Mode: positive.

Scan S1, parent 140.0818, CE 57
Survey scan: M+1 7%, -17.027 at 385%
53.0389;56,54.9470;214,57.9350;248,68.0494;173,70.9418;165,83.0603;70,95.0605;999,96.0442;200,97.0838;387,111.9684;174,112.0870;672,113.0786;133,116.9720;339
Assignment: Precursor loses CO to 112.0870, CH3NO to 95.0605. Small ions: 112.0870 C5H10N3+, 96.0442 C5H6NO+, 95.0605 C5H7N2+, 83.0603 C4H7N2+, 68.0494 C4H6N+, 53.0389 C4H5+. Formula: undetermined. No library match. tR 367 s.

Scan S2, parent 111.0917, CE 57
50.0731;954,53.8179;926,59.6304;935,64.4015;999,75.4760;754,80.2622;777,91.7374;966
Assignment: Ion formula C6H11N2+; adduct and structure open. A better scan would help confirm this. Much of the strong signal is not assigned to this ion. tR 62 s.

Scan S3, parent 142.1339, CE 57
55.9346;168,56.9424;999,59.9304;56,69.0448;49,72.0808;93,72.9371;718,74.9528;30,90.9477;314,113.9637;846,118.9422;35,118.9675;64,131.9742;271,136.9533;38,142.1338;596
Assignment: Reads as inorganic or metal-containing ion. Estimated probability 0.80. The spectrum may be mixed. tR 143 s.

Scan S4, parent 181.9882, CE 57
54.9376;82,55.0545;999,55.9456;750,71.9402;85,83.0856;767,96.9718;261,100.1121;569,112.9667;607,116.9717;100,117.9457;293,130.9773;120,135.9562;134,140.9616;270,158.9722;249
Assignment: Reads as inorganic or metal-containing ion. Estimated probability 0.80. The spectrum may be mixed. tR 116 s.

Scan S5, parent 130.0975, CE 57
57.0701;74 <C4H9+ (CH3N3O lost)>,60.0561;30,70.0652;999 <C4H8N+ (CH4N2O lost)>,71.0494;49 <C4H7O+ (CH5N3 lost)>,74.0965;59 <C4H12N+ (CN2O lost)>,84.0809;52,86.0600;192 <C4H8NO+ (CH4N2 lost)>,112.0755;26,112.0870;102 <C5H10N3+ (H2O lost)>,112.1119;38,130.0970;54 <C5H12N3O+ (precursor)>
Assignment: Likely formula C5H11N3O ([M+H]+, ion C5H12N3O+). Estimated probability 0.85. The spectrum may be mixed. tR 340 s.
Ranked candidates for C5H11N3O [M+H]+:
4-guanidinobutanal, N=C(N)NCCCC=O 0.30
2-hydroxypyrrolidine-1-carboximidamide, N=C(N)N1CCCC1O 0.15
not listed 0.55

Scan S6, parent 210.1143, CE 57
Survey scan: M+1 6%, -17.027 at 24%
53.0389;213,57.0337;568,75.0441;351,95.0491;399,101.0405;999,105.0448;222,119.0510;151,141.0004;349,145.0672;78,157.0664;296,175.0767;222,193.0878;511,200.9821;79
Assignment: Tentative composition C11H16NO3+. tR 169 s.

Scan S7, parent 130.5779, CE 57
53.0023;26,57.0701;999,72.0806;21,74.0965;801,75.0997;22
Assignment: Formula: undetermined. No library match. The spectrum may be mixed. tR 106 s.

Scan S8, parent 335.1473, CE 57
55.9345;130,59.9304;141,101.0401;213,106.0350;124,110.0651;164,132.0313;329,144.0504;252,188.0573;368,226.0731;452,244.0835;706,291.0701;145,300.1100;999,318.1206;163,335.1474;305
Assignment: Precursor loses NH3 to 318.1206, H2O + NH3 to 300.1100, C3H9NO2 to 244.0835. Formula: undetermined. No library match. tR 170 s.

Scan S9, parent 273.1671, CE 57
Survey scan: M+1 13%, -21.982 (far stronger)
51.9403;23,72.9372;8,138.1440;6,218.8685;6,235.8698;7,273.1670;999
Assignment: Ion formula C12H26NaO5+; adduct and structure open. Another ion of the same compound would help confirm this. tR 67 s.

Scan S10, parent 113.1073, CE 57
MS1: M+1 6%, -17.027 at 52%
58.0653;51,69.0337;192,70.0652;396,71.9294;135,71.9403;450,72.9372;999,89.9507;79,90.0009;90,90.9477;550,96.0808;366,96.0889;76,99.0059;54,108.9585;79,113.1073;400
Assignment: Tentative composition C6H13N2+. Much of the strong signal is not assigned to this ion. tR 62 s.

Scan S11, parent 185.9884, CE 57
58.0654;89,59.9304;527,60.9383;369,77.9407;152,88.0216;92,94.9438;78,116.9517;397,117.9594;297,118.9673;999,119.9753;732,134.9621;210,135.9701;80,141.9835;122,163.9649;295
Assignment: Reads as inorganic or metal-containing ion. Estimated probability 0.80. The spectrum may be mixed. tR 160 s.

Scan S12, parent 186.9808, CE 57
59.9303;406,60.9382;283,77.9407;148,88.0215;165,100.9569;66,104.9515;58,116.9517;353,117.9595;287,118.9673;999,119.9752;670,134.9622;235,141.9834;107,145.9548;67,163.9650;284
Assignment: Reads as inorganic or metal-containing ion. Estimated probability 0.80. tR 201 s.

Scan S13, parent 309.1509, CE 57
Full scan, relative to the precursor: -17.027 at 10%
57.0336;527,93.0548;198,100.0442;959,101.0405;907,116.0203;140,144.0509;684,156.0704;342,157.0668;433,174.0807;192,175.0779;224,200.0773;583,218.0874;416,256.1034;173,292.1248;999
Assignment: Precursor loses NH3 to 292.1248, C3H9NO2 to 218.0874. Small ions: 93.0548 C3H9O3+, 57.0336 C3H5O+. Formula: undetermined. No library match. tR 169 s.

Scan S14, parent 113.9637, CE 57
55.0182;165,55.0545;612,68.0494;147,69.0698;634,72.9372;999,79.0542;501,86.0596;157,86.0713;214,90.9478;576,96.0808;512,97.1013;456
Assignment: Likely iron adduct ion: FeC2H4NO+. Estimated probability 0.93. The spectrum may be mixed. tR 332 s.

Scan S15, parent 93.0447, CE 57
63.9027;23,66.0339;165 <C4H4N+ (HCN lost)>,85.8846;25,93.0447;999 <C5H5N2+ (precursor)>
Assignment: Likely formula C5H4N2 ([M+H]+, ion C5H5N2+). Estimated probability 0.83. tR 94 s.

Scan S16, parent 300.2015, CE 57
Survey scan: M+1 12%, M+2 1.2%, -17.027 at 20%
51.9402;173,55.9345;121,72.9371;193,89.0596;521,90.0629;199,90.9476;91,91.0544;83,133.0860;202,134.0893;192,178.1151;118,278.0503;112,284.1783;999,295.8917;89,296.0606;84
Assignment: Ion formula C12H30NO7+; adduct and structure open. A better scan would help confirm this. Much of the strong signal is not assigned to this ion. tR 82 s.

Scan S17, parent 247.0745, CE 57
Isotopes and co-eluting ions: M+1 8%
58.9951;206 <C2H3S+>,85.0102;99 <C4H5S+>,86.0601;110 <C4H8NO+>,94.0647;66 <C6H8N+>,98.0601;739 <C5H8NO+>,99.0261;64 <C5H7S+>,126.0371;550 <C6H8NS+>,128.0525;72 <C6H10NS+>,136.0615;139,144.0483;202 <C6H10NOS+>,183.0595;73 <C8H11N2OS+ (CH2O2 + H2O lost)>,183.0763;324 <C8H11N2O3+ (CH4OS lost)>,229.0639;999 <C9H13N2O3S+ (H2O lost)>,247.0737;404 <C9H15N2O4S+ (precursor)>
Assignment: Likely formula C9H14N2O4S ([M+H]+, ion C9H15N2O4S+). Class: Carboxylic acids and derivatives. Estimated probability 0.82. tR 201 s.

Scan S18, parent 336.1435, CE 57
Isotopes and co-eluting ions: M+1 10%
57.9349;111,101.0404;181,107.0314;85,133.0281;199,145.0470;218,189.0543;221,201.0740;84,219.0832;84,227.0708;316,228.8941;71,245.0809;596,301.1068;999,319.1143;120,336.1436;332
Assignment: Precursor loses H2O + NH3 to 301.1068, C3H9NO2 to 245.0809. Tentative formulas, best first: C17H22NO6+ (45% of fragment height). Under C17H22NO6+: assigned ions: 301.1068 C17H17O5+, 245.0809 C14H13O4+, 227.0708 C14H11O3+, 189.0543 C11H9O3+, 133.0281 C8H5O2+. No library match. tR 168 s.

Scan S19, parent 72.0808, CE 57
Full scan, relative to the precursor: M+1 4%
53.0389;19,55.0545;438 <C4H7+ (NH3 lost)>,56.0497;34 <C3H6N+ (CH4 lost)>,57.0576;213,59.8321;11,72.0808;999 <C4H10N+ (precursor)>
Assignment: Ion formula C4H10N+; adduct and structure open. May be an in-source fragment. Estimated probability 1.00. tR 62 s.

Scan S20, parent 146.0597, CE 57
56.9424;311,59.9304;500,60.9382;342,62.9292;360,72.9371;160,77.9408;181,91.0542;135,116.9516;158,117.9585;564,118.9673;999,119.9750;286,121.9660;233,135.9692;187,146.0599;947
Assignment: Small ions: 91.0542 C7H7+. Formula: undetermined. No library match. The spectrum may be mixed. tR 83 s.

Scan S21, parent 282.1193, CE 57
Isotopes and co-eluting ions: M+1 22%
55.0546;115 <C4H7+>,150.0774;999 <C6H8N5+>,221.8422;112,236.0400;93,282.1194;352 <C11H16N5O4+ (precursor)>
Assignment: Tentative composition C11H16N5O4+. Estimated probability 0.78. tR 211 s.

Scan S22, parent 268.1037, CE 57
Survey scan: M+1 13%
87.5291;24,109.5737;22,119.0351;68 <C5H3N4+>,134.7442;24,136.0618;999 <C5H6N5+>,268.1038;227 <C10H14N5O4+ (precursor)>
Assignment: [M+H]+ of C10H13N5O4; a weak lead is Adenosine, Nc1ncnc2c1ncn2C1OC(CO)C(O)C1O or something close to it. Estimated probability 0.60. tR 324 s.
Ranked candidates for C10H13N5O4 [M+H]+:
Adenosine, Nc1ncnc2c1ncn2C1OC(CO)C(O)C1O 0.29
5-[(6-aminopurin-9-yl)methyl]oxolane-2,3,4-triol, Nc1ncnc2c1ncn2CC1OC(O)C(O)C1O 0.03
4-(6-aminopurin-9-yl)-2-(hydroxymethyl)oxolane-3,4-diol, Nc1ncnc2c1ncn2C1(O)COC(CO)C1O 0.03
not listed 0.65

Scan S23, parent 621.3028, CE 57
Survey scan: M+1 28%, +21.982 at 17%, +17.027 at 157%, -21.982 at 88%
55.0545;160 <C4H7+>,67.0544;330 <C5H7+>,69.0702;135 <C5H9+>,79.0543;250 <C6H7+>,81.0700;223 <C6H9+>,91.0540;345 <C7H7+>,93.0701;111 <C7H9+>,95.0494;102 <C6H7O+>,98.9842;158 <H4O4P+>,119.0854;115 <C9H11+>,283.0198;336,361.2732;999 <C23H37O3+>,472.7266;86,621.2960;145 <C29H50O12P+ (precursor)>
Assignment: Tentatively the lipid LPI 20:4 (C29H49O12P, [M+H]+). Estimated probability 0.51. tR 389 s.

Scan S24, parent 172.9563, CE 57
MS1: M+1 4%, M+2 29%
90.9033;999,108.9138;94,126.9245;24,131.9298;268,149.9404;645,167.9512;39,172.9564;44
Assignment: Reads as inorganic or metal-containing ion. Estimated probability 0.80. tR 234 s.

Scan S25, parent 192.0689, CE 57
56.0500;444 <C3H6N+>,61.0108;583 <C2H5S+>,80.0497;456 <C5H6N+>,89.9081;407,95.0603;911,98.0600;704 <C5H8NO+ (C2H6O2S lost)>,104.0530;999 <C4H10NS+ (C3H4O3 lost)>,133.0321;387 <C5H9O2S+ from *C(CCSC)C(=O)O>,144.0657;636 <C6H10NO3+ (CH4S lost)>,150.0584;648 <C5H12NO2S+ (C2H2O lost)>,173.9256;364
Assignment: [M+H]+ of C7H13NO3S, probably N-acetyl-dl-methionine, CSCCC(NC(C)=O)C(=O)O. Class: Carboxylic acids and derivatives. Estimated probability 0.86. tR 183 s.
Ranked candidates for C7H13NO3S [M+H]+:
N-acetyl-dl-methionine, CSCCC(NC(C)=O)C(=O)O 0.86
not listed 0.14

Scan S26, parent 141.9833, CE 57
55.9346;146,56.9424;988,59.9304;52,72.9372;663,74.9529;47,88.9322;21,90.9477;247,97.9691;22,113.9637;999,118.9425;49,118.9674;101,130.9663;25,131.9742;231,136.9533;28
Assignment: Reads as inorganic or metal-containing ion. Estimated probability 0.80. The spectrum may be mixed. tR 67 s.

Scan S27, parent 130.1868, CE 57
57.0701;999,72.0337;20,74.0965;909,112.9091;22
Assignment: Formula: undetermined. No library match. The spectrum may be mixed. tR 103 s.

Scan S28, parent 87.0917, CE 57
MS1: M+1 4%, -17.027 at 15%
55.0544;30,69.0699;18,70.0651;90 <C4H8N+ (NH3 lost)>,85.0759;41,87.0917;999 <C4H11N2+ (precursor)>
Assignment: Likely formula C4H10N2 ([M+H]+, ion C4H11N2+). Estimated probability 0.89. tR 346 s.

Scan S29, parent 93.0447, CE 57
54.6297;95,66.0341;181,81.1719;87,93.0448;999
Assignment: Ion formula C5H5N2+; adduct and structure open. May be an in-source fragment. tR 212 s.

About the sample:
Species: Homo sapiens; Rickettsia parkeri
MS platform: Thermo Q Exactive HF hybrid Orbitrap
Time: 4 days
Strain: A549
Treatment: Rickettsia parkeri infection
Material: A549 cells
Sample: genotype: Rickettsia parkeri & human
Project: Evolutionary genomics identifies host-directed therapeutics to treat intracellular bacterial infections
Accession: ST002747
